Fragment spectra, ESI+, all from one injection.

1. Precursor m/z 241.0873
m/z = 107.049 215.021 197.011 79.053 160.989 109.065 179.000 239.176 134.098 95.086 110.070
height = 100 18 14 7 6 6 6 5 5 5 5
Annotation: Formula candidates: C15H13O3+ 0.53. Top candidate: [M+H]+ of C15H12O3. Assuming C15H13O3+: fragments: 109.065 C7H9O+, 107.049 C7H7O+, 79.053 C6H7+. RT 3.6 min.

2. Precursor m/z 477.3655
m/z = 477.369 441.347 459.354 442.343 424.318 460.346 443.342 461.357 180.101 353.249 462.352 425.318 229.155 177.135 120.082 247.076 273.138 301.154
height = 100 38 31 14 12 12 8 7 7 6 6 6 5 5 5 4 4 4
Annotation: C28H49N2O4+; most likely C28H48N2O4 as [M+H]+. No structure assigned. Likely class: Steroids and steroid derivatives. A better scan would help confirm this. RT 4.4 min.
Possible structures for C28H48N2O4 [M+H]+ (probability): 14% CC(CCC(=O)NCCCCN)C1CCC2C3C(O)CC4CC(O)CCC4(C)C3CC(=O)C12C (in silico); 86% something else
Assigned peaks: 477.369: precursor; 460.346: C28H46NO4+ (NH3 lost); 459.354: C28H47N2O3+ (H2O lost); 441.347: C28H45N2O2+ (2 H2O lost); 424.318: C28H42NO2+ (2 H2O + NH3 lost); 229.155: C11H21N2O3+; 180.101: C10H14NO2+; 120.082: C8H10N+

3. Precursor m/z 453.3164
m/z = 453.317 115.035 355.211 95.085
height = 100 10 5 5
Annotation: Ion formula probably C24H46NaO6+. RT 7.1 min.
Possible structures for C24H46O6 [M+Na]+ (probability): 32% Sorbitan stearate, CCCCCCCCCCCCCCCCCC(=O)OCC(O)C1OCC(O)C1O; 68% something else
Assigned peaks: 453.317: precursor; 355.211: C17H32NaO6+ (C7H14 lost); 115.035: C3H8NaO3+

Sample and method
Sample origin: Mus musculus
Instrument: maXis
Preparation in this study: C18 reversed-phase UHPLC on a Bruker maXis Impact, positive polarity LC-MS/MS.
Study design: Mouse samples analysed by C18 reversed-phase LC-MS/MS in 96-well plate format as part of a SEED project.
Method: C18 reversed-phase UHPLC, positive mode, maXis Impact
Title: SEED - select analysis files
